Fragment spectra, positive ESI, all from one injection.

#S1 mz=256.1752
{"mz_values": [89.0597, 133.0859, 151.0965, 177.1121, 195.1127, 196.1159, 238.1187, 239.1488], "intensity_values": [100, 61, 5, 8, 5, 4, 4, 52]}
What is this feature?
[M+NH4]+ of C10H22O6; probably pentaethylene glycol, OCCOCCOCCOCCOCCO or a near isomer. Likely class: Organooxygen compounds. (p = 0.75). Retention 0.6 min.
Fragment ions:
m/z 89.0597 C4H9O2+ loss of C6H17NO4
m/z 151.0965 C6H15O4+ loss of C4H11NO2
m/z 177.1121 C8H17O4+ loss of C2H9NO2
m/z 239.1488 C10H23O6+ loss of NH3
Structure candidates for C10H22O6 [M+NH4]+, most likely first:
pentaethylene glycol, OCCOCCOCCOCCOCCO 0.45
other 0.55

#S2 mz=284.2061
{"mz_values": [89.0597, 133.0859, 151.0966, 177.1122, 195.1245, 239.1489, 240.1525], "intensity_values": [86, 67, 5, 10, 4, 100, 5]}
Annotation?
[M+NH4]+ of C12H26O6; best candidate, uncertain: 3,6,9,12,15-Pentaoxaheptadecan-1-ol, CCOCCOCCOCCOCCOCCO. Likely class: Organooxygen compounds. (p = 0.55). Retention 0.6 min.
Fragment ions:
m/z 89.0597 C4H9O2+ loss of C8H21NO4
m/z 151.0966 C6H15O4+ loss of C6H15NO2
m/z 239.1489 C10H23O6+ loss of C2H7N
Structure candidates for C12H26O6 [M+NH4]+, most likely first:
3,6,9,12,15-Pentaoxaheptadecan-1-ol, CCOCCOCCOCCOCCOCCO 0.55
other 0.45

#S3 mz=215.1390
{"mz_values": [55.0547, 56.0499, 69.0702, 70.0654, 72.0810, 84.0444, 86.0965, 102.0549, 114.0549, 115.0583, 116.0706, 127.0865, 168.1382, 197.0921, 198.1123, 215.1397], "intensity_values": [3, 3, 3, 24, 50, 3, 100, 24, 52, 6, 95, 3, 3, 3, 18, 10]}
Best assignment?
Composition C10H19N2O3+; not identified further. Likely class: Carboxylic acids and derivatives. This scan alone may not settle the call. (p = 0.98). Retention 0.6 min.
Fragment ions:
m/z 70.0654 C4H8N+ loss of C6H11NO3
m/z 72.0810 C4H10N+ loss of C6H9NO3
m/z 86.0965 C5H12N+ loss of C5H7NO3
m/z 102.0549 C4H8NO2+ loss of C6H11NO
m/z 114.0549 C5H8NO2+ loss of C5H11NO
m/z 116.0706 C5H10NO2+ loss of C5H9NO
m/z 198.1123 C10H16NO3+ loss of NH3
m/z 215.1397 precursor

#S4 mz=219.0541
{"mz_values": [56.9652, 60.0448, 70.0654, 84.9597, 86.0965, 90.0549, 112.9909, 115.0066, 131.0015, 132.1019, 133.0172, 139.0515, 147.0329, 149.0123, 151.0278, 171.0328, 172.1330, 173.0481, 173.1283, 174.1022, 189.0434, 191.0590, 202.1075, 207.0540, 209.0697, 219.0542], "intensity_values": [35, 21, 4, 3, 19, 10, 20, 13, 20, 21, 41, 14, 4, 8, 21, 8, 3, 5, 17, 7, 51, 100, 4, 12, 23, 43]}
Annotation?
Reads as calcium adduct ion (CaC7H15O5+). This scan alone may not settle the call. (p = 0.95). Retention 0.6 min.

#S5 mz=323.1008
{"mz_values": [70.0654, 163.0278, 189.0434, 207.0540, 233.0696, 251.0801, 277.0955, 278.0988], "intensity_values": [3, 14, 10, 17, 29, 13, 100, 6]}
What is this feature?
Likely metal adduct ion. (p = 0.51). Retention 0.6 min.

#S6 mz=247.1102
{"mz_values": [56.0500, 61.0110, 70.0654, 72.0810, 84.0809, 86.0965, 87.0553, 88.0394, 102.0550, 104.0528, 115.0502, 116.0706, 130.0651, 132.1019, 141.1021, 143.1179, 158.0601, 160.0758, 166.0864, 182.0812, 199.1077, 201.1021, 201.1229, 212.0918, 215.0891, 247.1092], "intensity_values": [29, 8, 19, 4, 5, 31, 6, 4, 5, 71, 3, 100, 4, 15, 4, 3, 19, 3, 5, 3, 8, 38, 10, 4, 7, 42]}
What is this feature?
[M+H]+ of C10H18N2O3S; probably Methionylproline, CSCCC(N)C(=O)N1CCCC1C(=O)O or a near isomer. Likely class: Carboxylic acids and derivatives. (p = 0.73). Retention 0.6 min.
Fragment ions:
m/z 56.0500 C3H6N+ loss of C7H13NO3S
m/z 61.0110 C2H5S+ loss of C8H14N2O3
m/z 70.0654 C4H8N+ loss of C6H11NO3S
m/z 72.0810 C4H10N+ loss of C6H9NO3S
m/z 84.0809 C5H10N+ loss of C5H9NO3S
m/z 86.0965 C5H12N+ loss of C5H7NO3S
m/z 87.0553 C3H7N2O+ loss of C7H12O2S
m/z 88.0394 C3H6NO2+ loss of C7H13NOS
m/z 102.0550 C4H8NO2+ loss of C6H11NOS
m/z 104.0528 C4H10NS+ loss of C6H9NO3
m/z 116.0706 C5H10NO2+ loss of C5H9NOS
m/z 130.0651 C9H8N+ loss of CH11NO3S
m/z 132.1019 C6H14NO2+ loss of C4H5NOS
m/z 166.0864 C9H12NO2+ loss of CH7NOS
m/z 199.1077 C9H15N2O3+ loss of CH4S
m/z 201.1229 C9H17N2O3+ loss of CH2S
m/z 247.1092 precursor
Structure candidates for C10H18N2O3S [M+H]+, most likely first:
Methionylproline, CSCCC(N)C(=O)N1CCCC1C(=O)O 0.73
other 0.27

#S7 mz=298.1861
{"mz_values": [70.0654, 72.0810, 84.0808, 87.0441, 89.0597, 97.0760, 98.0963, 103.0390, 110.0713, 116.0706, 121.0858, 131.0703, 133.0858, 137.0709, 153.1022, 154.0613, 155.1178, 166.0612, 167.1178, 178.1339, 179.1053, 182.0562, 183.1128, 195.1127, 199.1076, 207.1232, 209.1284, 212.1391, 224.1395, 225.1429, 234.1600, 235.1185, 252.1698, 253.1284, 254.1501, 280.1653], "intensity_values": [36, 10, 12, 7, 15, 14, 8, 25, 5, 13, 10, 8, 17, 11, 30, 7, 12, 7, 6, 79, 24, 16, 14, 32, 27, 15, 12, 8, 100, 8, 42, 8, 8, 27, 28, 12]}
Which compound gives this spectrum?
Composition C12H28NO7+; not identified further. This scan alone may not settle the call. Much of the strong signal is not assigned to this ion. Retention 0.6 min.

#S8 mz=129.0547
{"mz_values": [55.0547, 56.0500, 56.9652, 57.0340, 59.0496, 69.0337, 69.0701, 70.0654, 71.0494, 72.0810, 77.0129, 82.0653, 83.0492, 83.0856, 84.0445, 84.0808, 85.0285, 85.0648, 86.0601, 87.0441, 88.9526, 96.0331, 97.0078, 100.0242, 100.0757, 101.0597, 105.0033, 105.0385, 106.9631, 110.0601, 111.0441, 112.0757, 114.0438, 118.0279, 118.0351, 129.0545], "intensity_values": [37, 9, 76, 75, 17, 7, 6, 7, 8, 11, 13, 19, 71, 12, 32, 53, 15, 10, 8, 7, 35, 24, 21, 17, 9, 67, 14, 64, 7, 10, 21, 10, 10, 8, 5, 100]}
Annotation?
Losses from the precursor: H2O to 111.0441, CO to 101.0597, CH2O2 to 83.0492, C2H2O3 to 55.0547. Small ions: 111.0441 C6H7O2+, 101.0597 C5H9O2+, 87.0441 C4H7O2+, 85.0648 C5H9O+, 85.0285 C4H5O2+, 84.0445 C4H6NO+, 83.0492 C5H7O+, 71.0494 C4H7O+, 69.0701 C5H9+, 69.0337 C4H5O+, 59.0496 C3H7O+, 57.0340 C3H5O+, 56.0500 C3H6N+, 55.0547 C4H7+. Often a marker: 84.0445 (glutamate or glutamine fragment); isomers are possible. Retention 0.6 min.

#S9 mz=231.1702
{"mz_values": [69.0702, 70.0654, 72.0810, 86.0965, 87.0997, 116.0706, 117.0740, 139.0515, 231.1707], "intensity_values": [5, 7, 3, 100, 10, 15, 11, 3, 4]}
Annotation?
[M+H]+ of C11H22N2O3; a weak lead is H-Ile-Val-OH, CCC(C)C(N)C(=O)NC(C(=O)O)C(C)C or something close to it. Likely class: Carboxylic acids and derivatives. (p = 0.50). Retention 0.6 min.
Fragment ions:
m/z 69.0702 C5H9+ loss of C6H14N2O3
m/z 70.0654 C4H8N+ loss of C7H15NO3
m/z 86.0965 C5H12N+ loss of C6H11NO3
m/z 116.0706 C5H10NO2+ loss of C6H13NO
m/z 231.1707 precursor
Structure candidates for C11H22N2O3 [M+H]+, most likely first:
H-Ile-Val-OH, CCC(C)C(N)C(=O)NC(C(=O)O)C(C)C 0.50
Leucylvaline, CC(C)CC(N)C(=O)NC(C(=O)O)C(C)C 0.06
other 0.44

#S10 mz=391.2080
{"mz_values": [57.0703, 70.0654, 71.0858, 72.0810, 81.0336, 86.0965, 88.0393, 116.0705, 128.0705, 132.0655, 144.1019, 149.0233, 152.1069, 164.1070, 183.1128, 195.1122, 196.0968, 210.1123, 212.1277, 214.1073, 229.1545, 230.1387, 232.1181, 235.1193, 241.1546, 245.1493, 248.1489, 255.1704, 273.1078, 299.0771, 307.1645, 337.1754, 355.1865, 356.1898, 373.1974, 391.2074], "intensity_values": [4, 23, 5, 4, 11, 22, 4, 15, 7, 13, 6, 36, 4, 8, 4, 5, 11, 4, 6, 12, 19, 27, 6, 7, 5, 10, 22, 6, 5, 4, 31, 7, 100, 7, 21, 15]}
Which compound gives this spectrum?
Ion C17H31N2O8+, likely [M+H]+ of C17H30N2O8; structure open. Likely class: Carboxylic acids and derivatives. This scan alone may not settle the call. (p = 0.89). Retention 0.6 min.
Fragment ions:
m/z 57.0703 C4H9+
m/z 70.0654 C4H8N+
m/z 71.0858 C5H11+
m/z 81.0336 C5H5O+
m/z 86.0965 C5H12N+
m/z 88.0393 C3H6NO2+
m/z 116.0705 C5H10NO2+
m/z 128.0705 C6H10NO2+
m/z 132.0655 C5H10NO3+
m/z 144.1019 C7H14NO2+
m/z 149.0233 C8H5O3+
m/z 152.1069 C9H14NO+
m/z 164.1070 C10H14NO+
m/z 183.1128 C9H15N2O2+
m/z 195.1122 C10H15N2O2+ loss of C7H16O6
m/z 196.0968 C10H14NO3+ loss of C7H17NO5
m/z 210.1123 C11H16NO3+ loss of C6H15NO5
m/z 212.1277 C11H18NO3+ loss of C6H13NO5
m/z 214.1073 C10H16NO4+ loss of C7H15NO4
m/z 229.1545 C11H21N2O3+ loss of C6H10O5
m/z 230.1387 C11H20NO4+ loss of C6H11NO4
m/z 232.1181 C10H18NO5+ loss of C7H13NO3
m/z 241.1546 C12H21N2O3+ loss of C5H10O5
m/z 245.1493 C11H21N2O4+ loss of C6H10O4
m/z 248.1489 C11H22NO5+ loss of C6H9NO3
m/z 255.1704 C13H23N2O3+ loss of C4H8O5
m/z 273.1078 C11H17N2O6+ loss of C6H14O2
m/z 307.1645 C16H23N2O4+ loss of CH8O4
m/z 337.1754 C17H25N2O5+ loss of 3 H2O
m/z 355.1865 C17H27N2O6+ loss of 2 H2O
m/z 373.1974 C17H29N2O7+ loss of H2O
m/z 391.2074 precursor

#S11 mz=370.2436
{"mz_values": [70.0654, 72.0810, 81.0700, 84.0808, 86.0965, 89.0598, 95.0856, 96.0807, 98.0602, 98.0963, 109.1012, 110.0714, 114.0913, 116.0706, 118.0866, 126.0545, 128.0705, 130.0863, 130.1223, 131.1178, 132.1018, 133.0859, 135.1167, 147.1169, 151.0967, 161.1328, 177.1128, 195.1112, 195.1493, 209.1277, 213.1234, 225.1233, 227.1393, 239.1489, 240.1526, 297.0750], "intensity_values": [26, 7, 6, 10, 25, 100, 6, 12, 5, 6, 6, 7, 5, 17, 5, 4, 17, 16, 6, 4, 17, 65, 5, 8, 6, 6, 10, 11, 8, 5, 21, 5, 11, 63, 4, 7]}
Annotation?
Best ion formula, uncertain: C17H32N5O4+. Another ion of the same compound would help confirm this. (p = 0.51). Retention 0.6 min.
Fragment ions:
m/z 70.0654 C4H8N+
m/z 72.0810 C4H10N+
m/z 81.0700 C6H9+
m/z 84.0808 C5H10N+
m/z 86.0965 C5H12N+
m/z 95.0856 C7H11+
m/z 96.0807 C6H10N+
m/z 98.0602 C5H8NO+
m/z 98.0963 C6H12N+
m/z 109.1012 C8H13+
m/z 110.0714 C5H8N3+
m/z 114.0913 C6H12NO+
m/z 116.0706 C5H10NO2+
m/z 118.0866 C5H12NO2+
m/z 126.0545 C6H8NO2+
m/z 128.0705 C6H10NO2+
m/z 130.0863 C6H12NO2+
m/z 130.1223 C7H16NO+
m/z 131.1178 C6H15N2O+
m/z 132.1018 C6H14NO2+
m/z 135.1167 C10H15+
m/z 147.1169 C11H15+
m/z 151.0967 C6H15O4+
m/z 161.1328 C12H17+
m/z 195.1112 C8H13N5O+•
m/z 195.1493 C11H19N2O+ loss of C6H13N3O3
m/z 209.1277 C11H17N2O2+ loss of C6H15N3O2
m/z 213.1234 C10H17N2O3+ loss of C7H15N3O
m/z 225.1233 C11H17N2O3+ loss of C6H15N3O
m/z 227.1393 C11H19N2O3+ loss of C6H13N3O

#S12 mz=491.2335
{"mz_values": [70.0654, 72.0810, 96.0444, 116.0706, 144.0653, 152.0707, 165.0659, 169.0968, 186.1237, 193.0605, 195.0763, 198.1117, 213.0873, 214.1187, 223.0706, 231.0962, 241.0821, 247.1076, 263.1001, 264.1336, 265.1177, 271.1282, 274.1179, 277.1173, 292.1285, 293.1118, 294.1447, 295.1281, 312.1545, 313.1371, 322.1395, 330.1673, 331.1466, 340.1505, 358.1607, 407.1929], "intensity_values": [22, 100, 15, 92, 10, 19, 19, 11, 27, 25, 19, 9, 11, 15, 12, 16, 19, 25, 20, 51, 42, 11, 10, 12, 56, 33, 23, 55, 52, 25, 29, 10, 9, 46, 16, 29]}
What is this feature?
Best ion formula, uncertain: C20H35N4O10+. (p = 0.59). Retention 0.7 min.
Fragment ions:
m/z 70.0654 C4H8N+
m/z 72.0810 C4H10N+
m/z 96.0444 C5H6NO+
m/z 116.0706 C5H10NO2+
m/z 144.0653 C6H10NO3+
m/z 152.0707 C8H10NO2+
m/z 165.0659 C8H9N2O2+
m/z 169.0968 C8H13N2O2+
m/z 186.1237 C8H16N3O2+
m/z 193.0605 C9H9N2O3+
m/z 195.0763 C9H11N2O3+
m/z 198.1117 C10H16NO3+
m/z 213.0873 C9H13N2O4+
m/z 214.1187 C9H16N3O3+
m/z 223.0706 C10H11N2O4+
m/z 241.0821 C10H13N2O5+
m/z 247.1076 C13H15N2O3+
m/z 264.1336 C13H18N3O3+
m/z 265.1177 C13H17N2O4+
m/z 271.1282 C12H19N2O5+
m/z 294.1447 C14H20N3O4+ loss of C6H15NO6
m/z 295.1281 C14H19N2O5+ loss of C6H16N2O5
m/z 312.1545 C14H22N3O5+ loss of C6H13NO5
m/z 331.1466 C9H23N4O9+ loss of C11H12O
m/z 340.1505 C15H22N3O6+ loss of C5H13NO4
m/z 358.1607 C15H24N3O7+ loss of C5H11NO3
Structure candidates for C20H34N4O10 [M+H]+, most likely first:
CC(C)C(NC(=O)C(CC(N)=O)NCC(=O)C(O)C(O)C(O)CO)C(=O)N1CCCC1C(=O)O (in silico) 0.15
other 0.85

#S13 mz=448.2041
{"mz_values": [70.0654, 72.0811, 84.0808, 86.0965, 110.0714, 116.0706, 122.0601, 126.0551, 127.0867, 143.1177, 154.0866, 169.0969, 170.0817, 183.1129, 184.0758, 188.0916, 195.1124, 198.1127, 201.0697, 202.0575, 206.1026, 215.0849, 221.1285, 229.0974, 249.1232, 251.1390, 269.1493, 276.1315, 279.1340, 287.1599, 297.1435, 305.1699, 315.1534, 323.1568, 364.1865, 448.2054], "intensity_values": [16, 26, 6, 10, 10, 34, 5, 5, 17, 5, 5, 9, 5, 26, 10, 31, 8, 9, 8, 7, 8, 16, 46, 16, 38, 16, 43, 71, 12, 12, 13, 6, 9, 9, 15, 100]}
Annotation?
Small ions: 170.0817 C8H12NO3+, 154.0866 C8H12NO2+, 143.1177 C7H15N2O+, 127.0867 C6H11N2O+, 126.0551 C6H8NO2+, 122.0601 C7H8NO+, 116.0706 C5H10NO2+, 110.0714 C5H8N3+, 86.0965 C5H12N+, 84.0808 C5H10N+, 72.0811 C4H10N+, 70.0654 C4H8N+. Often a marker: 70.0654 (proline immonium); isomers are possible. Candidate ion formulas, none certain: C17H30N5O9+ 0.30. Retention 0.7 min.

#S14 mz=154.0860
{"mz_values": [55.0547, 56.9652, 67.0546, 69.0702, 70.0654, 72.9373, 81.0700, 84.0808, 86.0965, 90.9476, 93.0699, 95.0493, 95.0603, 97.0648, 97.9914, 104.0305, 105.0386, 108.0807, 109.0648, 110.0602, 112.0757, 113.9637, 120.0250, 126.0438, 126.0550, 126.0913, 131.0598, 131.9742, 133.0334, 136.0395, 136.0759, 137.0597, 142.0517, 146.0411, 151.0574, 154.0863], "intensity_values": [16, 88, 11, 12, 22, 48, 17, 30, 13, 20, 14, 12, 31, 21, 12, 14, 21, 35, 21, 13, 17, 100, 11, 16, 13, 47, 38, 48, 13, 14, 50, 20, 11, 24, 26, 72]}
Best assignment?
Composition C8H12NO2+; not identified further. Retention 0.7 min.

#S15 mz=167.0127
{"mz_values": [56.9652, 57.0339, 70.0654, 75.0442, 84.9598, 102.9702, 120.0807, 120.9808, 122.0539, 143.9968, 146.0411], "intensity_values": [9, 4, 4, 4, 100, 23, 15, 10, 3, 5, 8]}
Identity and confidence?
Reads as calcium adduct ion (CaC5H7N2O2+). (p = 0.86). Retention 0.7 min.

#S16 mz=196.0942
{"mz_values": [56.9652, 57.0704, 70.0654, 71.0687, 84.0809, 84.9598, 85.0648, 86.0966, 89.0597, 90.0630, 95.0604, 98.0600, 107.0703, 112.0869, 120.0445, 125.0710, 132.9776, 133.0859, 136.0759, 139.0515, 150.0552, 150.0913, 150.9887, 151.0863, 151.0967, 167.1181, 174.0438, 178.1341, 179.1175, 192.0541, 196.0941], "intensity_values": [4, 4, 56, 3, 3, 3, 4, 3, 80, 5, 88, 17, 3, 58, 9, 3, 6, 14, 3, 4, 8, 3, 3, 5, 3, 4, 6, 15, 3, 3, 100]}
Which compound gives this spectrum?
Composition C8H15NNaO3+; not identified further. Another ion of the same compound would help confirm this. Retention 0.7 min.

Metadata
Organism or sample type: Homo sapiens
Acquired on: Q Exactive
Study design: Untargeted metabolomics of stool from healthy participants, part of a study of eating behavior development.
Clinical group: healthy
Material: stool
Method: C18 RP-UHPLC, Q Exactive, positive mode
Extract: ethanol-water (9:1)
Project: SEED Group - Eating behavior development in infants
